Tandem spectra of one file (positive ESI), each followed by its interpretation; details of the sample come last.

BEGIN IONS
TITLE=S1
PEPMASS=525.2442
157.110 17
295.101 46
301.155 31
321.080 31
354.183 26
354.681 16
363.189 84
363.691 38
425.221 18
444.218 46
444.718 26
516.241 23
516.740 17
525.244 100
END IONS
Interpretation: Unassigned. Retention 3.0 min.

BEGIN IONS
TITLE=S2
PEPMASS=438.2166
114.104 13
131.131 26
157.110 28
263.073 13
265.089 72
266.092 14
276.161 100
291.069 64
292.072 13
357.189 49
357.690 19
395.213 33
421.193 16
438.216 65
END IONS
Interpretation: Precursor loses NH3 to 421.193, HNCO to 395.213. Retention 3.1 min.

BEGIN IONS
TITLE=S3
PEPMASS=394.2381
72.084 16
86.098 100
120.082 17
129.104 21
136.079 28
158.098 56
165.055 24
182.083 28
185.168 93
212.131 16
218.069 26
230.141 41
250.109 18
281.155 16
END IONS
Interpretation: Unknown. Retention 3.1 min.

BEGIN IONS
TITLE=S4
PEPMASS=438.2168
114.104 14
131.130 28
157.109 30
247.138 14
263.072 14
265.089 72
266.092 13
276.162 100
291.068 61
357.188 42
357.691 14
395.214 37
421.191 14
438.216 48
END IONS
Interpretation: Precursor loses NH3 to 421.191. Tentative formulas, best first: C28H28N3O2+, score 0.54; C20H32N5O4S+, score 0.11. Top candidate: [M+H]+ of C28H27N3O2. Assuming C28H28N3O2+: assigned ions: 421.191 C28H25N2O2+, 395.214 C27H27N2O+, 357.188 C25H25O2+. Retention 3.1 min.

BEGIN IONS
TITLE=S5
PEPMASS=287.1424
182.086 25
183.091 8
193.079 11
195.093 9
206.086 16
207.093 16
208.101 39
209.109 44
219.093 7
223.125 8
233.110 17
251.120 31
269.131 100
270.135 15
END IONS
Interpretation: Likely calcium adduct ion: CaC15H23N2O+. Estimated probability 0.71. Retention 3.1 min.

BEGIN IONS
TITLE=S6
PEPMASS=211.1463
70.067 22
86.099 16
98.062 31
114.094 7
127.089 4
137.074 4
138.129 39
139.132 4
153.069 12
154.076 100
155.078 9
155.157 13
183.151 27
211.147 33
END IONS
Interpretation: Precursor loses CO to 183.151. By mass alone: 138.129 C9H16N+. Retention 3.2 min.

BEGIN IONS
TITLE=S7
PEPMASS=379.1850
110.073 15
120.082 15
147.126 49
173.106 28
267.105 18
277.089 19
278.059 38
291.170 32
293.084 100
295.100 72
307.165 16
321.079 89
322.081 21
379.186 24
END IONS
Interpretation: By mass alone: 120.082 C8H10N+. Retention 3.2 min.

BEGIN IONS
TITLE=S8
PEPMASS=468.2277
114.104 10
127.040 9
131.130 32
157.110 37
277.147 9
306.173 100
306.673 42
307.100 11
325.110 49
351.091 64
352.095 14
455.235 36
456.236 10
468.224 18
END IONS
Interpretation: Precursor loses C6H10O5 to 306.173. By mass alone: 131.130 C5H15N4+. Tentative formulas, best first: C29H30N3O3+, score 0.08. Retention 3.2 min.

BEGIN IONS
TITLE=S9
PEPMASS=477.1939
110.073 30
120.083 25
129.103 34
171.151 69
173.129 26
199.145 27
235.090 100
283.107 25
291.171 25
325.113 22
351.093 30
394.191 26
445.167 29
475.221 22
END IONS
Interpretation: Precursor loses CH4O to 445.167. By mass alone: 129.103 C6H13N2O+. Retention 3.2 min.

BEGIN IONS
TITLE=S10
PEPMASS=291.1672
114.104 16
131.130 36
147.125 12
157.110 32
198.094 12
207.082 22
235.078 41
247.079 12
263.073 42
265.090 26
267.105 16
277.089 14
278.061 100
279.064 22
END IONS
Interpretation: By mass alone: 147.125 C5H15N4O+, 131.130 C5H15N4+. Retention 3.3 min.

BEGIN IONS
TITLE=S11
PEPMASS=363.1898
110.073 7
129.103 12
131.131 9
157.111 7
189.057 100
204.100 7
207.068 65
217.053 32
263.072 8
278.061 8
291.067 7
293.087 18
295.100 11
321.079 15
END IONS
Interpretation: By mass alone: 129.103 C6H13N2O+. Retention 3.3 min.

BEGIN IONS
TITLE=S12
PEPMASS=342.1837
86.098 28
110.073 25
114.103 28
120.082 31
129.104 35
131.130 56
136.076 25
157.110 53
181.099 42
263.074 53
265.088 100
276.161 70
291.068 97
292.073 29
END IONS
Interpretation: By mass alone: 131.130 C5H15N4+, 120.082 C8H10N+. Retention 3.3 min.

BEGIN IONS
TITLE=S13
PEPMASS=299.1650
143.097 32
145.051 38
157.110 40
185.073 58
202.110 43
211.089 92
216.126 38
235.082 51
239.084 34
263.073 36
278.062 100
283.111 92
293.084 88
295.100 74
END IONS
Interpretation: No annotation. Retention 3.3 min.

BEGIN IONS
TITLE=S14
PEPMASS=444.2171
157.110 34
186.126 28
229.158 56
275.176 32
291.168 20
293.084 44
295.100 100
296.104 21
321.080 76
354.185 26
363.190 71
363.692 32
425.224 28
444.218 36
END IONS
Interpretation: No confident match or formula. Retention 3.3 min.

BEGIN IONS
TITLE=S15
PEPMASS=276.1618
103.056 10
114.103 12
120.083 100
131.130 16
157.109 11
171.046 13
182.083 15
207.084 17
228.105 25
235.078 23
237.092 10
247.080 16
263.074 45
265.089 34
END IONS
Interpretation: By mass alone: 131.130 C5H15N4+. Retention 3.3 min.

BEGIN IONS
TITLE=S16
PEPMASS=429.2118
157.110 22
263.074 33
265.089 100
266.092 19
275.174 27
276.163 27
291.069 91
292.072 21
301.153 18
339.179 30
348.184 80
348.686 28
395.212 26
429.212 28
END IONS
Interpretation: Unknown. Retention 3.4 min.

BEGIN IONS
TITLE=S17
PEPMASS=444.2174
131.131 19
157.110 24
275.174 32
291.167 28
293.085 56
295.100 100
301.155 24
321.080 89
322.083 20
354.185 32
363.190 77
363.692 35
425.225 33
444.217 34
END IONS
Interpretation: Not annotated. Retention 3.4 min.

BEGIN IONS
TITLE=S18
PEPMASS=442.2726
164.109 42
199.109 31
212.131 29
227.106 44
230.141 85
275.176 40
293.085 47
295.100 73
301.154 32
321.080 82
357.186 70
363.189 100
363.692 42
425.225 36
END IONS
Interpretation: Unassigned. Retention 3.4 min.

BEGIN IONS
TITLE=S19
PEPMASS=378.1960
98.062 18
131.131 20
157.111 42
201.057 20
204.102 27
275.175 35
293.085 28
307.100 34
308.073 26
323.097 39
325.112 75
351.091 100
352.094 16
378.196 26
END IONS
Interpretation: Reads as metal adduct ion. Estimated probability 0.61. Retention 3.5 min.

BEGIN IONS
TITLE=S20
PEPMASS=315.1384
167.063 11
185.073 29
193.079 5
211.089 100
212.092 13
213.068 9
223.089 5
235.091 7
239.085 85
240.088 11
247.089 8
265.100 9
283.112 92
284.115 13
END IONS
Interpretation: Reads as metal adduct ion. Estimated probability 0.65. Retention 3.5 min.

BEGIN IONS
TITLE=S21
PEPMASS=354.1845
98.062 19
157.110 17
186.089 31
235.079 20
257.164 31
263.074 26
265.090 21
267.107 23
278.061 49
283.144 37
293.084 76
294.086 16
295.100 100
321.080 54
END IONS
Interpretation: Not annotated. Retention 3.5 min.

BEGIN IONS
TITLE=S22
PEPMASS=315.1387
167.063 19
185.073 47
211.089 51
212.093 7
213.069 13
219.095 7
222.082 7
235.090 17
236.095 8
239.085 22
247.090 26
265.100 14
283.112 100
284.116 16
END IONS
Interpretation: Reads as metal adduct ion. Estimated probability 0.65. Retention 3.6 min.

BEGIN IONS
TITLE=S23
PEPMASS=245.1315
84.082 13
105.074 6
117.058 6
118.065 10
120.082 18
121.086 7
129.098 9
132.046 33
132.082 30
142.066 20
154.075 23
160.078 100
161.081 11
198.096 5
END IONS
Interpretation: By mass alone: 120.082 C8H10N+, 84.082 C5H10N+. Retention 3.7 min.

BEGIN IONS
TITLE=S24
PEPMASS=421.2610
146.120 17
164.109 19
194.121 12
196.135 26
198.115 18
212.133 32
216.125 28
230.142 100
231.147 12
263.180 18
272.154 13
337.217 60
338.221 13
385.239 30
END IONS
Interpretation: Precursor loses 2 H2O to 385.239. Retention 3.8 min.

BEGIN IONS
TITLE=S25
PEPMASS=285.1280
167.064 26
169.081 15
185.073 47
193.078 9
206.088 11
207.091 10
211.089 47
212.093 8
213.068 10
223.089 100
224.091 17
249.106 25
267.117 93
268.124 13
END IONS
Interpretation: Precursor loses H2O to 267.117, 2 H2O to 249.106. Tentative formulas, best first: C13H21N2O3S+, score 0.41. Retention 3.9 min.

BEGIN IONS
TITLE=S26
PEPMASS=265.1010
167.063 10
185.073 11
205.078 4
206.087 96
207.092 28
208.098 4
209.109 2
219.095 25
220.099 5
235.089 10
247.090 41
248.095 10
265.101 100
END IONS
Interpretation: Precursor loses H2O to 247.090, CH2O to 235.089, CH2O2 to 219.095. Tentative formulas, best first: C13H17N2O2S+, score 0.85. Top candidate: [M+H]+ of C13H16N2O2S. Assuming C13H17N2O2S+: assigned ions: 247.090 C13H15N2OS+, 235.089 C12H15N2OS+, 219.095 C12H15N2S+, 205.078 C11H13N2S+, 185.073 C8H13N2OS+, 167.063 C8H11N2S+. Retention 3.9 min.

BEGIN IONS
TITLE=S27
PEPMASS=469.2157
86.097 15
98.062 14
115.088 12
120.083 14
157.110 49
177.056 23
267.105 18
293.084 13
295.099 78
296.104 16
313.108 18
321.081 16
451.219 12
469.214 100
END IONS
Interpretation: By mass alone: 86.097 C5H12N+. Retention 3.9 min.

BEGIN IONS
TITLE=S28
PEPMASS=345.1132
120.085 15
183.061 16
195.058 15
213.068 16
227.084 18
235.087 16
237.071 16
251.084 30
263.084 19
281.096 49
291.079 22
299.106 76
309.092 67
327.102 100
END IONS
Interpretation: Precursor loses H2O to 327.102, 2 H2O to 309.092, CH2O2 to 299.106, CH2O2 + H2O to 281.096. Tentative formulas, best first: C14H21N2O6S+, score 0.10. Retention 4.0 min.

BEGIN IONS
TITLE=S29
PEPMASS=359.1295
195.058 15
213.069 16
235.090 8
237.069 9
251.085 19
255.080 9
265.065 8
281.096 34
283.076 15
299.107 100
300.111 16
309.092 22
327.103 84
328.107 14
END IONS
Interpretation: Precursor loses CH4O to 327.103, C2H4O2 to 299.107. Retention 4.0 min.

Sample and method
Source given for the study: food fermentation metagenome
Mass spectrometer: maXis
Preparation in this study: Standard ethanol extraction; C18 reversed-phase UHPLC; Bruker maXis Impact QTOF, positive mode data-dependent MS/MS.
Study design: Beverage samples (teas, coffees, juices, sodas, milks, beers, wines, fermented drinks) were profiled by untargeted LC-MS/MS after ethanol extraction. The study catalogues food metabolomes for a food ontology; there is no treatment design.
Sample metadata: method: C18 UHPLC, positive mode, maXis Impact; material: pumpkin beer home brew AS sample; extract: ethanol; beverage type: grain/grass
Study: GFOP - Food - Beverage - plate28 beverage
MassIVE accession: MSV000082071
